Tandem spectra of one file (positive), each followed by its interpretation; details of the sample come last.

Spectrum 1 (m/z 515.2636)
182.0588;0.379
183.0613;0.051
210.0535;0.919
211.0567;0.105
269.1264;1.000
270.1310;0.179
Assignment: Tentative composition C28H36N4NaO4+. (p = 0.53). Elutes at 75 s.
Peak formulas, by exact mass: 182.0588 C10H9NNaO+

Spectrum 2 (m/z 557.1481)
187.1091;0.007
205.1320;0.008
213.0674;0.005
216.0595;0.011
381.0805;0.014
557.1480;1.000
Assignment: Likely formula C19H34O16 ([M+K]+, ion C19H34KO16+). This ion alone may not settle the call. (p = 0.89). Elutes at 15 s.
Peak formulas, by exact mass: 557.1480 precursor | 381.0805 C12H22KO11+

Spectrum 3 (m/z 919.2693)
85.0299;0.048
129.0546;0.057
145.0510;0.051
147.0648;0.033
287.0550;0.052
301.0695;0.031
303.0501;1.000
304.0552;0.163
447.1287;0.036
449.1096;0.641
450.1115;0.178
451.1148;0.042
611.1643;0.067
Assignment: [M+H]+ of C39H50O25; a weak lead is CC1OC(OCC2OC(OC3C(Oc4c(-c5ccc(O)c(O)c5)oc5cc(OC6OC(C)C(O)C(O)C6O)cc(O)c5c4=O)OC(CO)C(O)C3O)C(O)C(O)C2O)C(O)C(O)C1O or something close to it. (p = 0.53). Elutes at 195 s.
Structure candidates for C39H50O25 [M+H]+, most likely first: 0.14 CC1OC(OCC2OC(OC3C(Oc4c(-c5ccc(O)c(O)c5)oc5cc(OC6OC(C)C(O)C(O)C6O)cc(O)c5c4=O)OC(CO)C(O)C3O)C(O)C(O)C2O)C(O)C(O)C1O | 0.05 CC1OC(OCC2OC(Oc3c(-c4ccc(O)c(O)c4)oc4cc(OC5OC(C)C(O)C(O)C5O)cc(O)c4c3=O)C(OC3OC(CO)C(O)C(O)C3O)C(O)C2O)C(O)C(O)C1O | 0.05 Quercetin 3-(glucosyl-(1->4)-rhamnoside) 7-rutinoside, CC1OC(OCC2OC(Oc3cc(O)c4c(=O)c(OC5OC(C)C(OC6OC(CO)C(O)C(O)C6O)C(O)C5O)c(-c5ccc(O)c(O)c5)oc4c3)C(O)C(O)C2O)C(O)C(O)C1O | 0.05 CC1OC(Oc2cc(O)c3c(=O)c(OC4OC(COC5OC(C)C(O)C(OC6OC(CO)C(O)C(O)C6O)C5O)C(O)C(O)C4O)c(-c4ccc(O)c(O)c4)oc3c2)C(O)C(O)C1O (in silico) | 0.05 CC1OC(Oc2cc(O)c3c(=O)c(OC4OC(COC5OC(CO)C(O)C(O)C5O)C(O)C(O)C4OC4OC(C)C(O)C(O)C4O)c(-c4ccc(O)c(O)c4)oc3c2)C(O)C(O)C1O (in silico) | 0.66 not listed
Peak formulas, by exact mass: 611.1643 C27H31O16+ | 449.1096 C21H21O11+ | 303.0501 C15H11O7+ | 287.0550 C15H11O6+ | 145.0510 C6H9O4+ | 129.0546 C6H9O3+ | 85.0299 C4H5O2+

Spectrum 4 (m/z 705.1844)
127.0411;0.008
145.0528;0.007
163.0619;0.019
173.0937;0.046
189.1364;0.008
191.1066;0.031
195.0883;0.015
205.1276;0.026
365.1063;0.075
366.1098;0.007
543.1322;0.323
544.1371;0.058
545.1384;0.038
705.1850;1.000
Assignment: Tentative composition C27H38NaO20+. (p = 0.59). Elutes at 15 s.
Peak formulas, by exact mass: 705.1850 precursor | 543.1322 C21H28NaO15+ | 195.0883 C7H15O6+ | 173.0937 C10H14NaO+ | 163.0619 C6H11O5+

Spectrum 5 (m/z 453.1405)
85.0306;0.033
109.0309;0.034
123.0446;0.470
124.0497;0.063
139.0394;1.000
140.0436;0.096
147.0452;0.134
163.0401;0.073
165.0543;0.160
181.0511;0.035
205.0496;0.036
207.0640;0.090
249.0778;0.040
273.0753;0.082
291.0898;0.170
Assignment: [M+H]+ of C21H24O11; a weak lead is Catechin 7-O-glucopyranoside, OCC1OC(Oc2cc(O)c3c(c2)OC(c2ccc(O)c(O)c2)C(O)C3)C(O)C(O)C1O or something close to it. Class: Flavonoids. (p = 0.53). Elutes at 70 s.
Structure candidates for C21H24O11 [M+H]+, most likely first: 0.31 Catechin 7-O-glucopyranoside, OCC1OC(Oc2cc(O)c3c(c2)OC(c2ccc(O)c(O)c2)C(O)C3)C(O)C(O)C1O | 0.17 Catechin-5-O-glucoside, OCC1OC(Oc2cc(O)cc3c2CC(O)C(c2ccc(O)c(O)c2)O3)C(O)C(O)C1O | 0.07 Catechin 4'-O-glucopyranoside, OCC1OC(Oc2ccc(C3Oc4cc(O)cc(O)c4CC3O)cc2O)C(O)C(O)C1O | 0.05 Catechin 3'-glucoside, OCC1OC(Oc2cc(C3Oc4cc(O)cc(O)c4CC3O)ccc2O)C(O)C(O)C1O | 0.40 not listed
Peak formulas, by exact mass: 291.0898 C15H15O6+ | 163.0401 C9H7O3+ | 147.0452 C9H7O2+ | 139.0394 C7H7O3+ | 123.0446 C7H7O2+

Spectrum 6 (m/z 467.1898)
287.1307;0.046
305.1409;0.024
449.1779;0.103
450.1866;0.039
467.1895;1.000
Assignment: Composition C21H32NaO10+; not identified further. A better scan would help confirm this. Elutes at 105 s.

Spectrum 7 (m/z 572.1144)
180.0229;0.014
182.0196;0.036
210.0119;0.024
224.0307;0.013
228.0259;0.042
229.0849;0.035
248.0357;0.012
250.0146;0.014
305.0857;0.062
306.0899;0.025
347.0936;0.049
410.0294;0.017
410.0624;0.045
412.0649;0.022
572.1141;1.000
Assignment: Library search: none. Tentative formulas, best first: C18H27N3O16P+ (score 0.22, explains 100%). Mass differences fit C6H10O5 to 410.0624. Elutes at 188 s.

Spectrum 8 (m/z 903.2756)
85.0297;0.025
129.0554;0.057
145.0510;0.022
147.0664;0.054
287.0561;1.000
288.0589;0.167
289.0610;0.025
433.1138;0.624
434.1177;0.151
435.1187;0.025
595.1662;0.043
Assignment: [M+H]+ of C39H50O24; a weak lead is CC1OC(OCC2OC(OC3C(Oc4c(-c5ccc(O)cc5)oc5cc(OC6OC(C)C(O)C(O)C6O)cc(O)c5c4=O)OC(CO)C(O)C3O)C(O)C(O)C2O)C(O)C(O)C1O or something close to it. Class: Flavonoids. (p = 0.52). Elutes at 199 s.
Structure candidates for C39H50O24 [M+H]+, most likely first: 0.13 CC1OC(Oc2c(-c3ccc(O)cc3)oc3cc(OC4OC(C)C(O)C(O)C4OC4OC(CO)C(O)C(O)C4OC4OC(CO)C(O)C(O)C4O)cc(O)c3c2=O)C(O)C(O)C1O | 0.08 CC1OC(OCC2OC(OC3C(Oc4c(-c5ccc(O)cc5)oc5cc(OC6OC(C)C(O)C(O)C6O)cc(O)c5c4=O)OC(CO)C(O)C3O)C(O)C(O)C2O)C(O)C(O)C1O | 0.07 CC1OC(OC2C(O)C(C)OC(Oc3cc(O)c4c(=O)c(OC5OC(COC6OC(CO)C(O)C(O)C6O)C(O)C(O)C5O)c(-c5ccc(O)cc5)oc4c3)C2O)C(O)C(O)C1O | 0.04 CC1OC(Oc2cc(O)c3c(=O)c(OC4OC(C)C(OC5OC(CO)C(O)C(O)C5O)C(O)C4O)c(-c4ccc(O)cc4)oc3c2)C(O)C(O)C1OC1OC(CO)C(O)C(O)C1O | 0.68 not listed
Peak formulas, by exact mass: 595.1662 C27H31O15+ | 433.1138 C21H21O10+ | 287.0561 C15H11O6+ | 147.0664 C6H11O4+ | 129.0554 C6H9O3+

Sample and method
Source given for the study: food metagenome
Instrument: maXis
Preparation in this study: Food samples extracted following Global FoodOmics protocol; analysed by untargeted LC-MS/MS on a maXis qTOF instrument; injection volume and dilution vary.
Run details: material: lentil_red
Study: GFOP - subsets - Qemistree
Repository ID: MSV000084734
